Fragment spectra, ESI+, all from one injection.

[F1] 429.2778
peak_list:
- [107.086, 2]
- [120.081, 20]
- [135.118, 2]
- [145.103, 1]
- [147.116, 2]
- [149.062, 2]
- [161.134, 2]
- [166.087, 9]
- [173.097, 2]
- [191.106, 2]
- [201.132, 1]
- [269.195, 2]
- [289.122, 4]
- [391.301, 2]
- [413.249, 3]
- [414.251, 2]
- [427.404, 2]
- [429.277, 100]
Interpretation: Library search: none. Formula: undetermined. Small ions: 161.134 C12H17+, 145.103 C11H13+, 135.118 C10H15+, 120.081 C8H10N+, 107.086 C8H11+. Eluted at 8.6 min.

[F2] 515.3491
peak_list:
- [81.070, 5, "C6H9+"]
- [95.085, 5, "C7H11+"]
- [109.103, 5, "C8H13+"]
- [123.116, 6]
- [137.134, 4, "C10H17+"]
- [147.115, 4]
- [159.093, 6, "C10H11N2+"]
- [163.151, 4]
- [187.088, 6, "C11H11N2O+"]
- [189.099, 4]
- [193.101, 7]
- [205.099, 8, "C11H13N2O2+"]
- [217.097, 6, "C12H13N2O2+"]
- [235.108, 31]
- [253.120, 100, "C12H17N2O4+"]
- [254.122, 16]
- [263.239, 7, "C18H31O+"]
- [515.351, 27, "precursor"]
Interpretation: Ion formula probably C30H47N2O5+. Eluted at 8.6 min.

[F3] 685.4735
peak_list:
- [100.113, 8, "C6H14N+"]
- [196.134, 35, "C11H18NO2+"]
- [200.166, 17, "C11H22NO2+"]
- [210.150, 100, "C12H20NO2+"]
- [211.156, 13]
- [214.145, 26, "C11H20NO3+"]
- [228.160, 56, "C12H22NO3+"]
- [229.164, 11]
- [314.198, 12, "C16H28NO5+"]
- [328.211, 18, "C12H30N3O7+"]
- [441.297, 20]
- [455.317, 8, "C24H43N2O6+"]
- [541.350, 34, "C28H49N2O8+ loss of C7H16N2O"]
- [542.353, 7]
- [555.365, 12, "C29H51N2O8+ loss of C6H14N2O"]
- [556.372, 6]
- [668.447, 49]
- [669.451, 27, "C34H61N4O9+ loss of CH4"]
Interpretation: C35H65N4O9+; most likely C35H61N3O9 as [M+NH4]+. No structure assigned. Class: Peptidomimetics. Eluted at 8.4 min.
Ranked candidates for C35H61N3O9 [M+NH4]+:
- Enniatin A1, CCC(C)C1C(=O)OC(C(C)C)C(=O)N(C)C(C(C)CC)C(=O)OC(C(C)C)C(=O)N(C)C(C(C)C)C(=O)OC(C(C)C)C(=O)N1C (0.10)
- CCC(C)C1C(=O)OC(C(C)C)C(=O)N(C)C(CC(C)C)C(=O)OC(C(C)C)C(=O)N(C)C(C(C)C)C(=O)OC(C(C)C)C(=O)N1C (0.03)
- not listed (0.87)

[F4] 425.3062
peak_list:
- [173.097, 14, "C12H13O+"]
- [199.112, 23, "C14H15O+"]
- [201.128, 20, "C14H17O+"]
- [215.142, 14]
- [217.123, 16, "C14H17O2+"]
- [227.145, 13, "C16H19O+ loss of C12H22O2"]
- [237.130, 12, "C17H17O+ loss of C11H24O2"]
- [237.166, 8, "C18H21+ loss of C10H20O3"]
- [239.142, 8]
- [255.139, 25, "C17H19O2+ loss of C11H22O"]
- [265.160, 31, "C19H21O+ loss of C9H20O2"]
- [266.162, 7]
- [281.154, 26]
- [283.168, 19]
- [389.291, 6]
- [407.295, 100, "C28H39O2+ loss of H2O"]
- [408.299, 38]
- [425.306, 32, "precursor"]
Interpretation: Ion formula probably C28H41O3+. Eluted at 7.4 min.
Ranked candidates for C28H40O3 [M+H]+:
- 9alpha,15alpha-dihydroxyergosta-4,6,8(14),22-tetraene-3-one, CC(C)C(C)C=CC(C)C1CC(O)C2=C3C=CC4=CC(=O)CCC4(C)C3(O)CCC21C (0.15)
- 9alpha,11alpha-dihydroxyergosta-4,6,8(14),22-tetraen-3-one, CC(C)C(C)C=CC(C)C1CCC2=C3C=CC4=CC(=O)CCC4(C)C3(O)C(O)CC21C (0.09)
- not listed (0.76)

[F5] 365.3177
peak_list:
- [84.083, 8]
- [85.079, 6]
- [86.061, 49, "C4H8NO+"]
- [95.087, 14]
- [103.086, 5, "C4H11N2O+"]
- [105.071, 5, "C8H9+"]
- [106.050, 8]
- [109.102, 4, "C8H13+"]
- [307.265, 100, "C20H35O2+ loss of C2H6N2"]
- [308.271, 13]
Interpretation: Ion formula probably C22H41N2O2+. Eluted at 7.5 min.

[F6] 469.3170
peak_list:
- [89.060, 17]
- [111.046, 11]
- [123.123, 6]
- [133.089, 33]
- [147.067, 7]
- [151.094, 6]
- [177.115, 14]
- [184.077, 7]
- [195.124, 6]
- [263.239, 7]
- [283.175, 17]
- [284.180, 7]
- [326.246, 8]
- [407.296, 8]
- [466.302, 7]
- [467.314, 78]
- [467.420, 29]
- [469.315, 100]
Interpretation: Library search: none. Formula: undetermined. Small ions: 111.046 C6H7O2+, 89.060 C4H9O2+. Eluted at 7.7 min.

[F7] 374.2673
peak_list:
- [157.100, 3]
- [200.110, 4]
- [202.123, 5, "C13H16NO+ loss of C8H21NaO2"]
- [249.163, 4]
- [326.248, 100, "C20H33NNaO+ loss of CH4O2"]
- [327.252, 28]
- [328.258, 6]
- [372.255, 8]
- [374.266, 14, "precursor"]
Interpretation: A weak lead: FA 18:2 amide of alanine, C21H37NO3, [M+Na]+. This ion alone may not settle the call. Eluted at 7.9 min.

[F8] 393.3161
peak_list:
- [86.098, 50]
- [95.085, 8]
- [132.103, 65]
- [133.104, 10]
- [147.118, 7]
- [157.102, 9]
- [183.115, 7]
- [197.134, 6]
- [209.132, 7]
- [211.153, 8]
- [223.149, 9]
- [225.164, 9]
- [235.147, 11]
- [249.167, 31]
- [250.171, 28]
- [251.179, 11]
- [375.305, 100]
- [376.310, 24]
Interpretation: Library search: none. Formula: undetermined. Small ions: 157.102 C12H13+, 147.118 C11H15+, 86.098 C5H12N+. Eluted at 8.5 min.

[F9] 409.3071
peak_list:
- [81.070, 3]
- [83.061, 2]
- [84.046, 15]
- [95.087, 5, "C7H11+"]
- [101.072, 6, "C4H9N2O+"]
- [105.071, 2]
- [107.085, 2]
- [109.101, 3]
- [121.102, 4, "C9H13+"]
- [128.071, 3]
- [129.067, 20, "C5H9N2O2+"]
- [130.051, 100, "C5H8NO3+"]
- [131.054, 6]
- [133.103, 3]
- [147.077, 34, "C5H11N2O3+"]
- [149.134, 2]
- [263.240, 4, "C18H31O+ loss of C5H10N2O3"]
- [409.305, 2]
Interpretation: A weak lead: FA 18:2 amide of glutamine, C23H40N2O4, [M+H]+. Eluted at 7.2 min.

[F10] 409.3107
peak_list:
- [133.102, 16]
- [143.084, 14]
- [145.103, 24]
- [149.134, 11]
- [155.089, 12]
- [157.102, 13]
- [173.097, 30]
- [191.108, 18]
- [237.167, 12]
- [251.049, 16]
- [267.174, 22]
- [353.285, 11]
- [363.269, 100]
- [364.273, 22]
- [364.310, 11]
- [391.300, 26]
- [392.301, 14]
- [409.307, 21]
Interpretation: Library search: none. Formula candidates: C20H45N2O4S+ 0.12. Mass differences fit H2O to 391.300, C2H6O to 363.269. Small ions: 157.102 C12H13+, 149.134 C11H17+, 133.102 C10H13+. Eluted at 8.2 min.

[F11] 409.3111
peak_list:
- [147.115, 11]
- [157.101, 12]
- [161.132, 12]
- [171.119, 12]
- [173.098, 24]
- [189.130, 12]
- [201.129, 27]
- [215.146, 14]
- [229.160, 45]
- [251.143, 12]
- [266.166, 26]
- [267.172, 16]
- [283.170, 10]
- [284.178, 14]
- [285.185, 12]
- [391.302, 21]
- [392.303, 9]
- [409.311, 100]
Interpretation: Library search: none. Formula: undetermined. Mass differences fit H2O to 391.302. Small ions: 171.119 C13H15+. Eluted at 8.8 min.

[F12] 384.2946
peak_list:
- [81.070, 5, "C6H9+"]
- [105.038, 17, "C4H9OS+"]
- [115.089, 18]
- [121.102, 4, "C9H13+"]
- [122.065, 11, "C4H12NOS+"]
- [320.296, 100, "C21H38NO+ loss of CH4OS"]
- [321.297, 20]
- [322.302, 4]
- [365.286, 4]
Interpretation: Ion formula probably C22H42NO2S+. Eluted at 7.5 min.

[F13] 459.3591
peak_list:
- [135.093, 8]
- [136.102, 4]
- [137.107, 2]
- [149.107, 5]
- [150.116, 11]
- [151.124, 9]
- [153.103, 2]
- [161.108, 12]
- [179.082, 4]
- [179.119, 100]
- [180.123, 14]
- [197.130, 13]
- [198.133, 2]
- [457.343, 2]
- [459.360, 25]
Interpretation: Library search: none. Formula: undetermined. Small ions: 161.108 C10H13N2+, 151.124 C9H15N2+. Eluted at 8.9 min.

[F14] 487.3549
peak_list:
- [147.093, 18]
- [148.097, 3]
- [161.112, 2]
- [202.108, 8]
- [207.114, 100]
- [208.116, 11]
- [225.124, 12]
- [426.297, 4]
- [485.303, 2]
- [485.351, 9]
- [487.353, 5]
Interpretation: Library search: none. Formula candidates: C29H47N2O4+ 0.43. Eluted at 8.8 min.

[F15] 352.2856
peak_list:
- [67.056, 17, "C5H7+"]
- [81.072, 49]
- [90.056, 100, "C3H8NO2+"]
- [91.055, 13, "C7H7+"]
- [93.072, 15, "C7H9+"]
- [95.086, 66, "C7H11+"]
- [105.069, 19]
- [107.085, 20, "C8H11+"]
- [109.102, 32, "C8H13+"]
- [119.085, 20, "C9H11+"]
- [121.102, 28, "C9H13+"]
- [123.117, 23, "C9H15+"]
- [133.103, 21]
- [135.117, 15, "C10H15+"]
- [147.117, 24, "C11H15+"]
- [161.133, 16, "C12H17+ loss of C9H21NO3"]
- [245.226, 18]
- [263.238, 29, "C18H31O+ loss of C3H7NO2"]
Interpretation: A weak lead: FA 18:2 amide of alanine, C21H37NO3, [M+H]+. Eluted at 7.9 min.

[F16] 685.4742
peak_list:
- [86.097, 4, "C5H12N+"]
- [186.150, 10, "C10H20NO2+"]
- [196.134, 100, "C11H18NO2+"]
- [197.137, 14]
- [214.145, 62, "C11H20NO3+"]
- [215.148, 7]
- [314.197, 27]
- [315.203, 5, "C14H27N4O4+"]
- [389.274, 4]
- [414.246, 5, "C16H36N3O9+"]
- [427.280, 24, "C17H39N4O8+"]
- [428.283, 6]
- [527.334, 40, "C27H47N2O8+ loss of C8H18N2O"]
- [528.336, 13]
- [640.416, 41]
- [641.420, 18]
- [642.426, 5]
- [685.473, 14, "precursor"]
Interpretation: Tentatively Enniatin I, CCC(C)C1OC(=O)C(C(C)C)N(C)C(=O)C(C(C)C)OC(=O)C(C(C)C)N(C)C(=O)C(C(C)CC)OC(=O)C(C(C)C)N(C)C1=O or a related isomer (C35H61N3O9, [M+NH4]+). Class: Peptidomimetics. Eluted at 7.9 min.

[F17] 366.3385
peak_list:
- [81.070, 5, "C6H9+"]
- [88.039, 2]
- [95.086, 8, "C7H11+"]
- [97.066, 2]
- [106.051, 15]
- [107.086, 3]
- [121.103, 6, "C9H13+"]
- [123.121, 5]
- [133.101, 3]
- [135.120, 3]
- [153.091, 3]
- [161.130, 2]
- [307.263, 100, "C20H35O2+ loss of C3H9N"]
- [308.269, 17]
- [366.334, 20]
Interpretation: C23H44NO2+; most likely C23H44NO2 as [M]+. No structure assigned. Eluted at 7.4 min.

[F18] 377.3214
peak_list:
- [69.071, 14, "C5H9+"]
- [107.086, 9, "C8H11+"]
- [109.102, 9, "C8H13+"]
- [149.133, 12, "C11H17+"]
- [157.102, 100, "C12H13+"]
- [158.105, 17]
- [159.118, 36, "C12H15+"]
- [171.119, 10, "C13H15+"]
- [183.119, 15]
- [197.133, 14, "C15H17+ loss of C13H24"]
- [211.149, 10, "C16H19+ loss of C12H22"]
- [223.149, 9, "C17H19+ loss of C11H22"]
- [225.162, 13]
- [237.165, 12, "C18H21+ loss of C10H20"]
- [251.180, 25, "C19H23+ loss of C9H18"]
- [252.188, 29, "C19H24+•"]
- [253.193, 17]
- [377.321, 70, "precursor"]
Interpretation: Ion formula probably C28H41+. Eluted at 7.4 min.

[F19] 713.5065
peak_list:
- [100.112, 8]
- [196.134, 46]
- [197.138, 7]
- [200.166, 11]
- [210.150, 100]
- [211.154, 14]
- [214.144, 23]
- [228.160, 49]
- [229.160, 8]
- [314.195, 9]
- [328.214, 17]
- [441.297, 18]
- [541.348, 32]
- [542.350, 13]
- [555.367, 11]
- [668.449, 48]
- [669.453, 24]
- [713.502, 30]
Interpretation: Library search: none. Formula: undetermined. Mass differences fit C2H7N to 668.449. Small ions: 100.112 C6H14N+. Eluted at 8.4 min.

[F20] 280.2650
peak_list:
- [69.071, 23, "C5H9+"]
- [81.071, 61, "C6H9+ loss of C12H25NO"]
- [83.088, 25]
- [91.056, 22, "C7H7+ loss of C11H27NO"]
- [93.070, 26, "C7H9+ loss of C11H25NO"]
- [95.086, 100, "C7H11+ loss of C11H23NO"]
- [100.076, 21, "C5H10NO+ loss of C13H24"]
- [105.072, 26]
- [107.088, 37]
- [109.102, 77, "C8H13+ loss of C10H21NO"]
- [119.086, 27, "C9H11+ loss of C9H23NO"]
- [121.102, 22, "C9H13+ loss of C9H21NO"]
- [123.117, 26, "C9H15+ loss of C9H19NO"]
- [133.102, 41, "C10H13+ loss of C8H21NO"]
- [147.117, 21, "C11H15+ loss of C7H19NO"]
- [161.133, 25]
- [245.227, 25, "C18H29+ loss of H2O + NH3"]
- [263.239, 28, "C18H31O+ loss of NH3"]
Interpretation: A weak lead: FA 18:2 amide, C18H33NO, [M+H]+. Eluted at 8.0 min.

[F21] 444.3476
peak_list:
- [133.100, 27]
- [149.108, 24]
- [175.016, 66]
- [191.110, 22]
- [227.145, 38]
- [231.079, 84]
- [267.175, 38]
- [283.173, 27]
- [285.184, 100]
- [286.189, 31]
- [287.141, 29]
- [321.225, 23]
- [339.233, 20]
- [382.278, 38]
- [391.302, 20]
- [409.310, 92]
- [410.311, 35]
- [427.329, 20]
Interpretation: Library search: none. Formula: undetermined. Mass differences fit H2O + NH3 to 409.310. Small ions: 149.108 C9H13N2+. Eluted at 8.2 min.

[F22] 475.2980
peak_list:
- [133.103, 4, "C10H13+"]
- [135.092, 3]
- [147.098, 3]
- [147.118, 4, "C11H15+"]
- [195.114, 12]
- [251.048, 79, "C12H12O4P+"]
- [252.052, 10]
- [307.110, 100, "C16H20O4P+ loss of C12H24"]
- [308.116, 16]
- [309.115, 3]
- [363.174, 90, "C20H28O4P+ loss of C8H16"]
- [364.177, 21]
- [365.178, 4]
- [419.237, 11, "C24H36O4P+ loss of C4H8"]
- [420.237, 5]
- [437.285, 4]
- [457.351, 4]
- [472.366, 3]
Interpretation: C28H44O4P+; most likely C28H43O4P as [M+H]+. No structure assigned. Eluted at 8.3 min.
Ranked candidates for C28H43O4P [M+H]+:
- bis(2,4-ditert-butylphenyl) hydrogen phosphate, CC(C)(C)c1ccc(OP(=O)(O)Oc2ccc(C(C)(C)C)cc2C(C)(C)C)c(C(C)(C)C)c1 (0.30)
- bis(2,6-ditert-butylphenyl) hydrogen phosphate, CC(C)(C)c1cccc(C(C)(C)C)c1OP(=O)(O)Oc1c(C(C)(C)C)cccc1C(C)(C)C (0.07)
- CC(C)(C)CC(C)(C)c1ccc(OP(=O)(O)Oc2ccc(C(C)(C)CC(C)(C)C)cc2)cc1 (0.04)
- bis(3,5-ditert-butylphenyl) hydrogen phosphate, CC(C)(C)c1cc(OP(=O)(O)Oc2cc(C(C)(C)C)cc(C(C)(C)C)c2)cc(C(C)(C)C)c1 (0.03)
- not listed (0.56)

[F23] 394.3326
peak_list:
- [81.071, 8, "C6H9+"]
- [86.098, 100, "C5H12N+"]
- [87.100, 8]
- [93.072, 5]
- [95.086, 9, "C7H11+"]
- [109.103, 5]
- [123.119, 3]
- [132.103, 91, "C6H14NO2+"]
- [133.105, 11]
- [135.117, 4]
- [149.134, 4]
- [161.133, 4]
- [223.151, 3]
- [235.150, 6]
- [249.165, 13]
- [250.171, 13]
- [375.306, 23]
- [376.310, 10]
Interpretation: A weak lead: FA 18:2 amide of leucine, C24H43NO3, [M+H]+. Eluted at 8.6 min.

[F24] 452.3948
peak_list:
- [89.060, 55]
- [133.087, 100]
- [177.111, 30]
- [195.123, 15, "C8H19O5+"]
- [239.148, 67]
- [407.297, 17]
- [449.343, 14]
- [450.306, 28]
Interpretation: Ion formula probably C24H54NO6+. This spectrum alone may not be enough to confirm it. Eluted at 8.5 min.
Ranked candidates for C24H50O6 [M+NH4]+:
- CCCCCCCCCCCCCCOCCOCCOCCOCCOCCO (0.34)
- not listed (0.66)

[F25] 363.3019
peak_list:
- [136.098, 3]
- [137.108, 4, "C8H13N2+"]
- [149.107, 2]
- [150.116, 2]
- [163.124, 3, "C10H15N2+"]
- [219.187, 2, "C14H23N2+ loss of C8H16O2"]
- [220.195, 3]
- [233.203, 2, "C15H25N2+ loss of C7H14O2"]
- [235.217, 7, "C15H27N2+ loss of C7H12O2"]
- [247.182, 3, "C15H23N2O+ loss of C7H16O"]
- [250.167, 4]
- [265.194, 5, "C15H25N2O2+ loss of C7H14"]
- [317.294, 5]
- [345.291, 39, "C22H37N2O+ loss of H2O"]
- [346.296, 10]
- [347.298, 1]
- [361.284, 2]
- [363.302, 100, "precursor"]
Interpretation: Ion formula probably C22H39N2O2+. Eluted at 7.9 min.

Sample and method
Source given for the study: food metagenome
Mass spectrometer: maXis
Preparation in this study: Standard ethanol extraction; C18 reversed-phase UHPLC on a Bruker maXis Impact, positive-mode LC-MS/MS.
Material: Truffle & Salt
Method: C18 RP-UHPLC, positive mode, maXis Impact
Extract: ethanol
Data set: GFOP - Food - Plate10 complex condiments
Accession: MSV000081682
